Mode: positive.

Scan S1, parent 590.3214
strong (>30%): 104.1070 [C5H14NO+]
medium (5-30%): 86.0966 [C5H12N+] 146.9819 [C2H5NaO4P+] 155.9557 494.2206 531.2494 [C27H41NaO7P+ (loss of C3H9N)]
weak (<5%): 125.0360 204.9667
ID: Tentatively the lipid LPC 22:6 (C30H50NO7P, [M+Na]+). Observed at 6.1 min.

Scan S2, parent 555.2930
strong (>30%): 155.0105 [C3H8O5P+] 313.2732 [C19H37O3+]
medium (5-30%): 57.0704 [C4H9+] 71.0858 [C5H11+] 81.0701 [C6H9+] 83.0859 [C6H11+] 85.1013 [C6H13+] 95.0856 [C7H11+] 98.9842 [H4O4P+] 109.1013 [C8H13+] 239.2377 [C16H31O+]
weak (<5%): 317.0635
ID: Likely the lipid LPI 16:0 (C25H49O12P, [M+H-H2O]+). Observed at 6.1 min.

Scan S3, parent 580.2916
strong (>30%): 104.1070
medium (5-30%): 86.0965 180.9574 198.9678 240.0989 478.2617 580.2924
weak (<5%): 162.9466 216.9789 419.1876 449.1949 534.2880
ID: By mass alone: 104.1070 C5H14NO+, 86.0965 C5H12N+. Possible markers: 104.1070 (choline), 86.0965 (leucine or isoleucine immonium). Observed at 6.1 min.

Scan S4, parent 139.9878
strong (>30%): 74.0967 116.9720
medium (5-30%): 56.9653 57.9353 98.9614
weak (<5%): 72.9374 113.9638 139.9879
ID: Reads as inorganic or metal-containing ion. Observed at 6.1 min.

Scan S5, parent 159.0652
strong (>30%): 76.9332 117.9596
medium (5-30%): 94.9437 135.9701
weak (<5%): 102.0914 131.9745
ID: Reads as inorganic or metal-containing ion. Observed at 6.2 min.

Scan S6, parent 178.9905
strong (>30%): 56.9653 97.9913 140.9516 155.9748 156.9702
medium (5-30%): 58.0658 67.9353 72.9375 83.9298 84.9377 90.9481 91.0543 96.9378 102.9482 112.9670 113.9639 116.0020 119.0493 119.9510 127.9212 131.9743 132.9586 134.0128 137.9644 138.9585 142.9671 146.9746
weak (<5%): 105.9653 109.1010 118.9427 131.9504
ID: Reads as inorganic or metal-containing ion. Observed at 6.2 min.

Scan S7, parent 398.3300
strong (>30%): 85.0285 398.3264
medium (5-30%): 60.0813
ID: By mass alone: 85.0285 C4H5O2+, 60.0813 C3H10N+. Possible markers: 85.0285 (the acylcarnitine marker). Observed at 6.2 min.

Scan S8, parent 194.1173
strong (>30%): 135.0441 [C8H7O2+ (loss of C3H9N)] 194.1175 [C11H16NO2+ precursor]
medium (5-30%): 58.0656 [C3H8N+ (loss of C8H8O2)] 71.9521 111.9684 112.9666
weak (<5%): 107.0492 112.9781
ID: Tentatively (4-carboxyphenyl)methyl-trimethylazanium, C[N+](C)(C)Cc1ccc(C(=O)O)cc1 (C11H16NO2, [M]+). Observed at 6.2 min.
Chance of each structure for C11H16NO2 [M]+: (4-carboxyphenyl)methyl-trimethylazanium, C[N+](C)(C)Cc1ccc(C(=O)O)cc1 (52%) | other (48%)

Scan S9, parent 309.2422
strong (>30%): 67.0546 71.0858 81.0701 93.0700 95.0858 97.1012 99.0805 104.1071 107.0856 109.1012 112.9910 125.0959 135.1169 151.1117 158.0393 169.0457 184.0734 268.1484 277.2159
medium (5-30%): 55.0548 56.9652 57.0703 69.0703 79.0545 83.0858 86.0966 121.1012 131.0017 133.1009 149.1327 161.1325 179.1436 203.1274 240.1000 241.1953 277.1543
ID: Precursor loses CH4O to 277.2159. By mass alone: 161.1325 C12H17+, 151.1117 C10H15O+, 149.1327 C11H17+, 135.1169 C10H15+, 133.1009 C10H13+, 125.0959 C8H13O+, 121.1012 C9H13+, 109.1012 C8H13+, 107.0856 C8H11+, 104.1071 C5H14NO+, 99.0805 C6H11O+, 97.1012 C7H13+, 95.0858 C7H11+, 93.0700 C7H9+, 86.0966 C5H12N+, 83.0858 C6H11+, 81.0701 C6H9+, 79.0545 C6H7+, 71.0858 C5H11+, 69.0703 C5H9+, 67.0546 C5H7+, 57.0703 C4H9+. Possible markers: 104.1071 (choline). Observed at 6.2 min.

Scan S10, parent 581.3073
strong (>30%): 98.9842 [H4O4P+] 104.1070 155.0103 [C3H8O5P+] 339.2891 [C21H39O3+]
medium (5-30%): 69.0699 [C5H9+] 78.0392 81.0700 [C6H9+] 83.0857 [C6H11+] 93.0700 [C7H9+] 95.0855 [C7H11+] 97.1015 [C7H13+] 114.0388 121.1015 [C9H13+] 176.1638 246.8729
ID: Tentatively the lipid LPI 18:1 (C27H51O12P, [M+H-H2O]+). Observed at 6.3 min.

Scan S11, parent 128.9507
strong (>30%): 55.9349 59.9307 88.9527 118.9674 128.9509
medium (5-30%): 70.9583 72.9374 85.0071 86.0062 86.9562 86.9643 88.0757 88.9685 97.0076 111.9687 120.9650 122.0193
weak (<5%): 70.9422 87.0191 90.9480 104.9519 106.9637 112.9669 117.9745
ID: Reads as inorganic or metal-containing ion. Observed at 6.3 min.

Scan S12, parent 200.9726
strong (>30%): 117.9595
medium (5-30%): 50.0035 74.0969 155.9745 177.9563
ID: Reads as inorganic or metal-containing ion. Observed at 6.3 min.

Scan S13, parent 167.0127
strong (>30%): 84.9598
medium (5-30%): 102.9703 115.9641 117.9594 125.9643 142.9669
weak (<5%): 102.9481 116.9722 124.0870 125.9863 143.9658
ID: Reads as inorganic or metal-containing ion. Observed at 6.3 min.

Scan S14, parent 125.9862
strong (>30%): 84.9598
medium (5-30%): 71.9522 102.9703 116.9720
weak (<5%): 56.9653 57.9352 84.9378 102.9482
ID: Reads as inorganic or metal-containing ion. Observed at 6.3 min.

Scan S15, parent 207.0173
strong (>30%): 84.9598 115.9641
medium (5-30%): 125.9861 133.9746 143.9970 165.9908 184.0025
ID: Reads as inorganic or metal-containing ion. Observed at 6.3 min.

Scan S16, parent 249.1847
strong (>30%): 193.1224 [C12H17O2+ (*c1cc(C(C)=O)cc(C(C)(C)C)c1O)] 249.1848 [C16H25O2+ precursor]
medium (5-30%): 57.0703 [C4H9+ (*C(C)(C)C)] 137.0598 [C8H9O2+ (loss of C8H16)]
weak (<5%): 84.9598 151.8212 226.9215
ID: [M+H]+ of C16H24O2, probably 3',5'-Bis(tert-butyl)-4'-hydroxyacetophenone, CC(=O)c1cc(C(C)(C)C)c(O)c(C(C)(C)C)c1. Observed at 6.4 min.
Chance of each structure for C16H24O2 [M+H]+: 3',5'-Bis(tert-butyl)-4'-hydroxyacetophenone, CC(=O)c1cc(C(C)(C)C)c(O)c(C(C)(C)C)c1 (76%) | 1-(3,5-ditert-butyl-2-hydroxyphenyl)ethanone, CC(=O)c1cc(C(C)(C)C)cc(C(C)(C)C)c1O (3%) | 7-tert-butyl-2,2,8-trimethyl-3,4-dihydrochromen-6-ol, Cc1c2c(cc(O)c1C(C)(C)C)CCC(C)(C)O2 (3%) | other (18%)

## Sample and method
Organism: Mus musculus
Acquired on: Q Exactive
Preparation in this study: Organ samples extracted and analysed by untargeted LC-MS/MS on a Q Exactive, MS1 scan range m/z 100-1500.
This injection: sex: female
Study: ABX 3D Mouse Plates 22-28
